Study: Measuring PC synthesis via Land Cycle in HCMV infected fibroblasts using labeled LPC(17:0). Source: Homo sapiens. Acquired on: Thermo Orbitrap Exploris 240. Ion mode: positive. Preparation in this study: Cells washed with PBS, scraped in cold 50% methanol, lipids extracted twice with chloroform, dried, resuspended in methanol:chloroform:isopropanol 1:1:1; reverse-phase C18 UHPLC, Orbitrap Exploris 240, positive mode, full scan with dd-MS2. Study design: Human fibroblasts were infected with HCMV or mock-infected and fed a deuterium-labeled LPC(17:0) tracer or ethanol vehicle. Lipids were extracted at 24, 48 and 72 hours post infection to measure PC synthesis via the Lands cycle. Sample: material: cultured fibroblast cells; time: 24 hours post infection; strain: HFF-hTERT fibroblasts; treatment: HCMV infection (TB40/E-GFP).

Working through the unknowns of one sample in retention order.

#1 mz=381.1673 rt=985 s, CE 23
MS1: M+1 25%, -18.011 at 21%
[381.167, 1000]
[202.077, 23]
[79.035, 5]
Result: Tentative composition C21H26NaO5+. This ion alone may not settle the call.
Assigned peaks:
202.077: C16H10+•
381.167: precursor

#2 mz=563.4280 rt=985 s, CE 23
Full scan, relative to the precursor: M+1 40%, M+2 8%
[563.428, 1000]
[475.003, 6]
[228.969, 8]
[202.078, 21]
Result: Ion formula C32H60NaO6+; adduct and structure open. This ion alone may not settle the call.

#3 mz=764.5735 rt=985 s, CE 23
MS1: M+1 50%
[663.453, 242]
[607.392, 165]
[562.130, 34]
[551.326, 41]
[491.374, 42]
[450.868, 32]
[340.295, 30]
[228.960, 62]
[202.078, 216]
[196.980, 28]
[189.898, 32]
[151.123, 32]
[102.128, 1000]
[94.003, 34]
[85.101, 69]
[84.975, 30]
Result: Unknown.

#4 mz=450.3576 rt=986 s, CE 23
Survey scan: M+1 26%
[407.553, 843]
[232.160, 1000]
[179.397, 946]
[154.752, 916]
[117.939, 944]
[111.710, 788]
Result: Tentative composition C27H48NO4+. A better scan would help confirm this. Some main peaks are unassigned, so the spectrum may be mixed.

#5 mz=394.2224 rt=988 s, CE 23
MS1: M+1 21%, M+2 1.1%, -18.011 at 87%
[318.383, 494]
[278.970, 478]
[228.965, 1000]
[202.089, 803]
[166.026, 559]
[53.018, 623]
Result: Tentative composition C21H32NO6+. A better scan would help confirm this.

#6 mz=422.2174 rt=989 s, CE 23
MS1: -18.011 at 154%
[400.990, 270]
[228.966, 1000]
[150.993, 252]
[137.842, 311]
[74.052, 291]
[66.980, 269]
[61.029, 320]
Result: Tentative composition C22H32NO7+. A better scan would help confirm this. Some main peaks are unassigned, so the spectrum may be mixed.

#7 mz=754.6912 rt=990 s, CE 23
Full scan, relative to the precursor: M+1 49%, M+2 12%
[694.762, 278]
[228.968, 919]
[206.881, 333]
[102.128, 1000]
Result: Ion formula C46H92NO6+; adduct and structure open.

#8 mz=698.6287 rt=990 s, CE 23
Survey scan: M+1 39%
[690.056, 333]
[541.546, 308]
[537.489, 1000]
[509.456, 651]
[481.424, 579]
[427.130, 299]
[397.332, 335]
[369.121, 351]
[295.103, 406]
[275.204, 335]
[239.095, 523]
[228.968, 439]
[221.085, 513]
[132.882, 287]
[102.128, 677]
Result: Ion formula C42H84NO6+; adduct and structure open.

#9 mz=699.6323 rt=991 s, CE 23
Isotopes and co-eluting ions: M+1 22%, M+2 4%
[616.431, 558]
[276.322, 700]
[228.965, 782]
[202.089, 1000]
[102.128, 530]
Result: Ion formula C42H84NO6+; adduct and structure open. What was isolated is the M+1 isotope of that ion.

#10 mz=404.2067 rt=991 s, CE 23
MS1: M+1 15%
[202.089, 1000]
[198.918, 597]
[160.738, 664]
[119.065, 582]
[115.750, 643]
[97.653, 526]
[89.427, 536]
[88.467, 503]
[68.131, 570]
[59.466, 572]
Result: Ion formula C22H30NO6+; adduct and structure open. A better scan would help confirm this. Some main peaks are unassigned, so the spectrum may be mixed.

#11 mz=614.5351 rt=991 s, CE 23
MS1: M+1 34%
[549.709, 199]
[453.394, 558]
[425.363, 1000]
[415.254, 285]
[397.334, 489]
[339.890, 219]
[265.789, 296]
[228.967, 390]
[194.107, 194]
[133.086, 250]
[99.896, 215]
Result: Ion formula C36H72NO6+; adduct and structure open. A better scan would help confirm this.

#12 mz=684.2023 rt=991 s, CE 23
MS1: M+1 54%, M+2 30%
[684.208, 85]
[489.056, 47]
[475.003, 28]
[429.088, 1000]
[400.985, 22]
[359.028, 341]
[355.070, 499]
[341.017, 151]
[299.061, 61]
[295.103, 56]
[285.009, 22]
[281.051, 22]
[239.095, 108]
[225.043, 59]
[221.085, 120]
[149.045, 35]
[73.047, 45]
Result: Reads as siloxane background ion.

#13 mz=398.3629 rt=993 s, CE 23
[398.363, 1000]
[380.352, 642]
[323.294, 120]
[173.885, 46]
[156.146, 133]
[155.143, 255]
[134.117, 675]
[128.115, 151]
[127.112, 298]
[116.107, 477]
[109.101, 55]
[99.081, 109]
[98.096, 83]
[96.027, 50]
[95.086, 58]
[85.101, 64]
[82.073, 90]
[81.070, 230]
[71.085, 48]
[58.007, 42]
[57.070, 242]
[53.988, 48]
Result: A weak lead: FA 18:1 amide of diisopropanolamine, C24H47NO3, [M+H]+. The spectrum may be mixed.
Assigned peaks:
57.070: C4H9+
71.085: C5H11+
81.070: C6H9+
85.101: C6H13+
95.086: C7H11+
98.096: C6H12N+
99.081: C6H11O+
109.101: C8H13+
116.107: C6H14NO+
127.112: C8H15O+
134.117: C6H16NO2+
155.143: C10H19O+
323.294: C21H39O2+ (C3H9NO lost)
380.352: C24H46NO2+ (H2O lost)
398.363: precursor

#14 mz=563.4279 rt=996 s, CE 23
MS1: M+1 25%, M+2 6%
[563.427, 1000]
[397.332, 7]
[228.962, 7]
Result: C32H60NaO6+; most likely C32H60O6 as [M+Na]+. No structure assigned.
Assigned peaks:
397.332: C24H45O4+
563.427: precursor

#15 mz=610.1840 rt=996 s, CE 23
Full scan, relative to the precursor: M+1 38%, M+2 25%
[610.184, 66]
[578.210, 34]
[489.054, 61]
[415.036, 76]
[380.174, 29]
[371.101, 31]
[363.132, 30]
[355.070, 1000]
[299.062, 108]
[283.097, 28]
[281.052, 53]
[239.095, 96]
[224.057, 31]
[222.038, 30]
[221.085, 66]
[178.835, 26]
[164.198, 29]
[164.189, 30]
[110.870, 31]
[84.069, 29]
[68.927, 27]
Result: Reads as siloxane background ion.

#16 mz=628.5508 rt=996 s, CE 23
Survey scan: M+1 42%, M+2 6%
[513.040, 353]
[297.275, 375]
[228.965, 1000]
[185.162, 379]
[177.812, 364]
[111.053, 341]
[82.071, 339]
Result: Tentative composition C37H74NO6+. A better scan would help confirm this. Some main peaks are unassigned, so the spectrum may be mixed.
